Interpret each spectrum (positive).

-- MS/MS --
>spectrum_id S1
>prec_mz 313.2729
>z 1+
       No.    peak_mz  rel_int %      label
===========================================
         1    67.0681          3
         2    69.0947          5
         3    71.1002          6
         4    81.0848         17
         5    83.0977         18
         6    85.0974          8
         7    95.0720         24
         8    97.0957         11
         9    99.0870          2
        10   109.0710         25
        11   111.1147          6
        12   123.0470         17
        13   125.0769          7
        14   137.0685         12
        15   139.0731          4
        16   151.1030          8
        17   165.1131          6
        18   221.1624         11
        19   239.2025         86 C15H27O2+ loss of C4H10O
        20   257.2106        100 C15H29O3+ loss of C4H8
        21   281.2696          3
        22   295.1788         10
-> Best ion formula, uncertain: C19H37O3+. (p = 0.60). Retention 21.8 min.

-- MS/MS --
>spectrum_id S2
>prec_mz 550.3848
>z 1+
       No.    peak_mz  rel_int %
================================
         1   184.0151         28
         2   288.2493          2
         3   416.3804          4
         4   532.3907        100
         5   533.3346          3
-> Best ion formula, uncertain: C28H57NO7P+. Some main peaks are unassigned, so the spectrum may be mixed. Retention 21.9 min.

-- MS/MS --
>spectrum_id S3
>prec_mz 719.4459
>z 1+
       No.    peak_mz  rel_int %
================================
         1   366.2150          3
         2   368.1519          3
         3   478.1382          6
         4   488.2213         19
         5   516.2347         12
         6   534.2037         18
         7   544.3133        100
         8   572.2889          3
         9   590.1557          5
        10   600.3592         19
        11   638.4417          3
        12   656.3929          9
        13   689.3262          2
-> Formula: undetermined. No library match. Retention 21.9 min.

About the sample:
Organism: Homo sapiens
Mass spectrometer: LTQ Orbitrap Velos
Preparation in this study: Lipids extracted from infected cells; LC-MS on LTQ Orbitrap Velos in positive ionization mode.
Strain: 2B4
Method: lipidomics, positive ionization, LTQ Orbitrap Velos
Material: cells
Dose: MOI 5
Treatment: mock infection
Time: 60 h post-infection
Project: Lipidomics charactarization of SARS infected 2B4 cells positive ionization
